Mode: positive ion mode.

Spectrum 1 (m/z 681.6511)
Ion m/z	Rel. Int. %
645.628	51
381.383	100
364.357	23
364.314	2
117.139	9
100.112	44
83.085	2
[M+H]+ of C42H84N2O4; a weak lead is CCCCCCC(O)CCCCCCCCCCC(=O)NCCCCCCNC(=O)CCCCCCCCCCC(O)CCCCCC or something close to it. (p = 0.51). Elutes at 701 s.
Fragment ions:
- 645.628 = C42H81N2O2+
- 381.383 = C24H49N2O+
- 364.357 = C24H46NO+
- 117.139 = C6H17N2+
- 100.112 = C6H14N+
Structure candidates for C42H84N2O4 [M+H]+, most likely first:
- CCCCCCC(O)CCCCCCCCCCC(=O)NCCCCCCNC(=O)CCCCCCCCCCC(O)CCCCCC 0.51
- other 0.49

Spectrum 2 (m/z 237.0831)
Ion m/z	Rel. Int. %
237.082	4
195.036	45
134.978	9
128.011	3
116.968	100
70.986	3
Likely calcium adduct ion: CaC8H21O3S+. (p = 0.93). Elutes at 701 s.

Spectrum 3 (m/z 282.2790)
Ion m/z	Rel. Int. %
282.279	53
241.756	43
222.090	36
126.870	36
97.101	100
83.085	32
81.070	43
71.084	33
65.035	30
Composition C18H36NO+; not identified further. Elutes at 701 s.

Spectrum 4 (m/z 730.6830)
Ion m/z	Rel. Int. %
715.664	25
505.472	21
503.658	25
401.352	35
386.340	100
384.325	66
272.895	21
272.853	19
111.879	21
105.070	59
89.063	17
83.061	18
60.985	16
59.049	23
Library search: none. Candidate ion formulas, none certain: C51H88NO+ (46% of fragment height). By mass alone: 105.070 C8H9+, 59.049 C3H7O+. Elutes at 702 s.

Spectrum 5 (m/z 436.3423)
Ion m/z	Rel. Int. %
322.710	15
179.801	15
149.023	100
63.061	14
Tentative composition C26H46NO4+. Class: Benzene and substituted derivatives. (p = 0.64). Elutes at 702 s.
Fragment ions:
- 149.023 = C8H5O3+

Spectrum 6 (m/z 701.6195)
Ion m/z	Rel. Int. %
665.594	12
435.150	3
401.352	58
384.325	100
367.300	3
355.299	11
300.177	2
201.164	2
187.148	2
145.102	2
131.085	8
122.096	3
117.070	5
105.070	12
[M+H]+ of C44H80N2O4; a weak lead is CCCCCCC(O)CCCCCCCCCCC(=O)NCc1cccc(CNC(=O)CCCCCCCCCCC(O)CCCCCC)c1 or something close to it. Class: Fatty Acyls. (p = 0.53). Elutes at 703 s.
Fragment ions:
- 401.352 = C26H45N2O+
- 384.325 = C26H42NO+
- 355.299 = C25H39O+
- 131.085 = C10H11+
- 117.070 = C9H9+
- 105.070 = C8H9+
Structure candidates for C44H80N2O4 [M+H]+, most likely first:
- CCCCCCC(O)CCCCCCCCCCC(=O)NCc1cccc(CNC(=O)CCCCCCCCCCC(O)CCCCCC)c1 0.53
- other 0.47

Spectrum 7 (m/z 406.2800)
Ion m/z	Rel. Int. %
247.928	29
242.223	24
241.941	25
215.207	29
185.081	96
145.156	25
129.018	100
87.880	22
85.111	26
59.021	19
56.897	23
Tentative composition C20H40NO7+. This scan alone may not settle the call. (p = 0.72). Elutes at 703 s.
Fragment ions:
- 185.081 = C9H13O4+
- 129.018 = C5H5O4+
Structure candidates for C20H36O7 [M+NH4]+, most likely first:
- CCCCCCCCCCCCOC(=O)CC(O)(CC(=O)OCC)C(=O)O 0.15
- 2-hydroxy-2-(2-oxo-2-tetradecoxyethyl)butanedioic acid, CCCCCCCCCCCCCCOC(=O)CC(O)(CC(=O)O)C(=O)O 0.04
- CCCCCCCCCOC(=O)CC(O)(CC(=O)OCCCCC)C(=O)O 0.03
- CCCCCCOC(=O)C(O)(CC(=O)OCCCC)CC(=O)OCCCC 0.03
- CCCCCCCCCCOC(=O)CC(O)(CC(=O)OCCCC)C(=O)O 0.03
- other 0.72

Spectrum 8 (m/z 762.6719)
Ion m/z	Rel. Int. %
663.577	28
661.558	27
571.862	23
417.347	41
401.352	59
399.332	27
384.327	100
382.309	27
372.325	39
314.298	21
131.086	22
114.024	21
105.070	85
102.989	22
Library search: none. No confident formula. By mass alone: 131.086 C10H11+, 105.070 C8H9+. Elutes at 705 s.

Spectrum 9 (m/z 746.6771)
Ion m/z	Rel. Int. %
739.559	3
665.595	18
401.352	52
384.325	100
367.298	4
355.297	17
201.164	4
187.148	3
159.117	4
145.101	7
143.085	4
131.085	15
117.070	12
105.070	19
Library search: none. Candidate ion formulas, none certain: C46H88N3O4+ (87% of fragment height). By mass alone: 145.101 C11H13+, 131.085 C10H11+, 117.070 C9H9+, 105.070 C8H9+. Elutes at 707 s.

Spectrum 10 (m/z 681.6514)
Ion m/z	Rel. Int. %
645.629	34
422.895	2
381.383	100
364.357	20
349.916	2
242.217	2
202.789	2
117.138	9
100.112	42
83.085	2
[M+H]+ of C42H84N2O4; a weak lead is CCCCCCC(O)CCCCCCCCCCC(=O)NCCCCCCNC(=O)CCCCCCCCCCC(O)CCCCCC or something close to it. (p = 0.51). Elutes at 707 s.
Fragment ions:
- 645.629 = C42H81N2O2+
- 381.383 = C24H49N2O+
- 364.357 = C24H46NO+
- 117.138 = C6H17N2+
- 100.112 = C6H14N+
Structure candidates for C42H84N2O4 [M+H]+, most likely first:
- CCCCCCC(O)CCCCCCCCCCC(=O)NCCCCCCNC(=O)CCCCCCCCCCC(O)CCCCCC 0.51
- other 0.49

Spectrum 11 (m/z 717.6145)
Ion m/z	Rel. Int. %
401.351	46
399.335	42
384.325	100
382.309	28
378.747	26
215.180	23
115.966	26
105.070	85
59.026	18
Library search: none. Candidate ion formulas, none certain: C44H81N2O5+ (75% of fragment height). By mass alone: 105.070 C8H9+. Elutes at 707 s.

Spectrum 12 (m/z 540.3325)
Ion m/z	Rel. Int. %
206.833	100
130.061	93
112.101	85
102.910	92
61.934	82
Tentative composition C33H42N5O2+. Much of the strong signal is not assigned to this ion. Elutes at 707 s.

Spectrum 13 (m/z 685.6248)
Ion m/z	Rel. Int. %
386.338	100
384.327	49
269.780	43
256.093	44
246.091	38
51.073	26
Tentative composition C44H81N2O3+. This scan alone may not settle the call. Elutes at 708 s.

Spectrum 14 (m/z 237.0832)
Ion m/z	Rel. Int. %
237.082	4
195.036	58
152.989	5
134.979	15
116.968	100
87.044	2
Likely calcium adduct ion: CaC8H21O3S+. (p = 0.93). Elutes at 708 s.

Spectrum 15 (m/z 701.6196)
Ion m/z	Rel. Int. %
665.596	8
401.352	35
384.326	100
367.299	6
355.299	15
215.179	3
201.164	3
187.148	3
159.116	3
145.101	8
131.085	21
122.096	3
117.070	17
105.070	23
[M+H]+ of C44H80N2O4; a weak lead is CCCCCCC(O)CCCCCCCCCCC(=O)NCc1cccc(CNC(=O)CCCCCCCCCCC(O)CCCCCC)c1 or something close to it. (p = 0.54). Elutes at 709 s.
Fragment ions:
- 665.596 = C44H77N2O2+
- 401.352 = C26H45N2O+
- 384.326 = C26H42NO+
- 367.299 = C26H39O+
- 355.299 = C25H39O+
- 145.101 = C11H13+
- 131.085 = C10H11+
- 117.070 = C9H9+
- 105.070 = C8H9+
Structure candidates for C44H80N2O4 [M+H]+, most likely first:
- CCCCCCC(O)CCCCCCCCCCC(=O)NCc1cccc(CNC(=O)CCCCCCCCCCC(O)CCCCCC)c1 0.54
- other 0.46

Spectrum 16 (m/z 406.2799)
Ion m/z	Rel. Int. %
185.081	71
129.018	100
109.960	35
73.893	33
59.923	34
Tentative composition C20H40NO7+. This scan alone may not settle the call. (p = 0.72). Elutes at 710 s.
Fragment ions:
- 185.081 = C9H13O4+
- 129.018 = C5H5O4+
Structure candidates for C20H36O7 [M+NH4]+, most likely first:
- CCCCCCCCCCCCOC(=O)CC(O)(CC(=O)OCC)C(=O)O 0.15
- 2-hydroxy-2-(2-oxo-2-tetradecoxyethyl)butanedioic acid, CCCCCCCCCCCCCCOC(=O)CC(O)(CC(=O)O)C(=O)O 0.04
- CCCCCCCCCOC(=O)CC(O)(CC(=O)OCCCCC)C(=O)O 0.03
- CCCCCCOC(=O)C(O)(CC(=O)OCCCC)CC(=O)OCCCC 0.03
- CCCCCCCCCCOC(=O)CC(O)(CC(=O)OCCCC)C(=O)O 0.03
- other 0.72

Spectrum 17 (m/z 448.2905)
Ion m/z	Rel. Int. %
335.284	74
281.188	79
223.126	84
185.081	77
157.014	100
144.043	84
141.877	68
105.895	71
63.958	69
Tentative composition C22H42NO8+. This scan alone may not settle the call. Much of the strong signal is not assigned to this ion. Elutes at 710 s.

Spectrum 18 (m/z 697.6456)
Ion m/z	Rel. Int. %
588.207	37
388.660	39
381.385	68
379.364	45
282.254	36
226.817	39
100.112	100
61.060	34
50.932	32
Tentative composition C42H85N2O5+. This scan alone may not settle the call. Much of the strong signal is not assigned to this ion. Elutes at 711 s.

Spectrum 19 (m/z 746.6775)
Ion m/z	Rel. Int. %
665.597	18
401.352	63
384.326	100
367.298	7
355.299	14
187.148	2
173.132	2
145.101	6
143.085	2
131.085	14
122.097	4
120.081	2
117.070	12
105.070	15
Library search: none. No confident formula. By mass alone: 145.101 C11H13+, 131.085 C10H11+, 117.070 C9H9+, 105.070 C8H9+. Elutes at 713 s.

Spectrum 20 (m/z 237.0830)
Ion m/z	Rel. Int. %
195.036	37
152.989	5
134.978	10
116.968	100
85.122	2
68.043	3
Likely calcium adduct ion: CaC8H21O3S+. (p = 0.93). Elutes at 714 s.

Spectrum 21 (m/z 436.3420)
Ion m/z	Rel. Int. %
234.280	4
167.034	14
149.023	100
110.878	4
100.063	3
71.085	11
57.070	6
Ion C26H46NO4+, likely [M+NH4]+ of C26H42O4; structure open. (p = 0.93). Elutes at 715 s.
Fragment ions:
- 167.034 = C8H7O4+
- 149.023 = C8H5O3+
- 71.085 = C5H11+
- 57.070 = C4H9+
Structure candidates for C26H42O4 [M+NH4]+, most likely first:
- Dinonyl phthalate, CCCCCCCCCOC(=O)c1ccccc1C(=O)OCCCCCCCCC 0.11
- Octyl decyl phthalate, CCCCCCCCCCOC(=O)c1ccccc1C(=O)OCCCCCCCC 0.05
- 1-O-heptyl 2-O-undecyl benzene-1,2-dicarboxylate, CCCCCCCCCCCOC(=O)c1ccccc1C(=O)OCCCCCCC 0.04
- bis(2-ethylheptyl) benzene-1,2-dicarboxylate, CCCCCC(CC)COC(=O)c1ccccc1C(=O)OCC(CC)CCCCC 0.03
- other 0.77

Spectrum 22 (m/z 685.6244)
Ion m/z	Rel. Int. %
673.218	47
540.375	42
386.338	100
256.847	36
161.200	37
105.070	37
Tentative composition C44H81N2O3+. This scan alone may not settle the call. Much of the strong signal is not assigned to this ion. Elutes at 715 s.

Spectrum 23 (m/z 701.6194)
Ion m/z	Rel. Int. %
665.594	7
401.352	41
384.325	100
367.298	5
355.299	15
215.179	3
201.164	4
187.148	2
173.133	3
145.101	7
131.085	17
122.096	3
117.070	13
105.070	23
[M+H]+ of C44H80N2O4; a weak lead is CCCCCCC(O)CCCCCCCCCCC(=O)NCc1cccc(CNC(=O)CCCCCCCCCCC(O)CCCCCC)c1 or something close to it. (p = 0.54). Elutes at 716 s.
Fragment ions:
- 401.352 = C26H45N2O+
- 384.325 = C26H42NO+
- 367.298 = C26H39O+
- 355.299 = C25H39O+
- 145.101 = C11H13+
- 131.085 = C10H11+
- 117.070 = C9H9+
- 105.070 = C8H9+
Structure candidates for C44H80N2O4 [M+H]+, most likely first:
- CCCCCCC(O)CCCCCCCCCCC(=O)NCc1cccc(CNC(=O)CCCCCCCCCCC(O)CCCCCC)c1 0.54
- other 0.46

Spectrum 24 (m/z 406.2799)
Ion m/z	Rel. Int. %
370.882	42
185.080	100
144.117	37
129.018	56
Ion C20H40NO7+, likely [M+NH4]+ of C20H36O7; structure open. This scan alone may not settle the call. (p = 0.93). Elutes at 716 s.
Fragment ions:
- 185.080 = C9H13O4+
- 129.018 = C5H5O4+
Structure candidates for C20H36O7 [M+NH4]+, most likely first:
- CCCCCCOC(=O)C(O)(CC(=O)OCCCC)CC(=O)OCCCC 0.25
- CCCCCCOC(=O)CC(O)(CC(=O)OCCCC)C(=O)OCCCC (in silico) 0.13
- tributyl 2-ethoxypropane-1,2,3-tricarboxylate, CCCCOC(=O)CC(CC(=O)OCCCC)(OCC)C(=O)OCCCC 0.03
- other 0.59

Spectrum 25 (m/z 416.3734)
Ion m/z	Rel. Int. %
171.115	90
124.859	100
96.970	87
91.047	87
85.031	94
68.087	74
Tentative composition C24H50NO4+. Much of the strong signal is not assigned to this ion. Elutes at 719 s.

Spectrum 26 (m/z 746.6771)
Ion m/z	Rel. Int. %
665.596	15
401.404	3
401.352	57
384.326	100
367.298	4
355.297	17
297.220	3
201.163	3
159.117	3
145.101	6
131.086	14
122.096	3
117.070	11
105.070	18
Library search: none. Candidate ion formulas, none certain: C46H88N3O4+ (92% of fragment height). By mass alone: 145.101 C11H13+, 131.086 C10H11+, 117.070 C9H9+, 105.070 C8H9+. Elutes at 719 s.

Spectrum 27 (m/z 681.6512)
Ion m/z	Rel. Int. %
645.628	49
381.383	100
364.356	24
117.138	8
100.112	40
[M+H]+ of C42H84N2O4; a weak lead is CCCCCCC(O)CCCCCCCCCCC(=O)NCCCCCCNC(=O)CCCCCCCCCCC(O)CCCCCC or something close to it. (p = 0.51). Elutes at 720 s.
Fragment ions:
- 645.628 = C42H81N2O2+
- 381.383 = C24H49N2O+
- 364.356 = C24H46NO+
- 117.138 = C6H17N2+
- 100.112 = C6H14N+
Structure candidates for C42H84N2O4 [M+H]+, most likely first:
- CCCCCCC(O)CCCCCCCCCCC(=O)NCCCCCCNC(=O)CCCCCCCCCCC(O)CCCCCC 0.51
- other 0.49

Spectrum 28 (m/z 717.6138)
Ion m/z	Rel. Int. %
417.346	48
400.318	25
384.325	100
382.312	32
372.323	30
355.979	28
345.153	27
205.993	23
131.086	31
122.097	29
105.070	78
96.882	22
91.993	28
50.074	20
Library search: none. No confident formula. By mass alone: 131.086 C10H11+, 122.097 C8H12N+, 105.070 C8H9+. Elutes at 720 s.

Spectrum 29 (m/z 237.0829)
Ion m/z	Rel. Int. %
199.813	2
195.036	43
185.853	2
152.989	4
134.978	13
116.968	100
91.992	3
Likely calcium adduct ion: CaC8H21O3S+. (p = 0.93). Elutes at 721 s.

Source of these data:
Organism or sample type: Homo sapiens
MS platform: Thermo Q Exactive Orbitrap
Treatment: 13C3 serine tracer
Strain: A549
Material: lung cancer cells
Method: reversed phase C30, positive mode
Genotype: wild type
Time: 24 hours
Dataset: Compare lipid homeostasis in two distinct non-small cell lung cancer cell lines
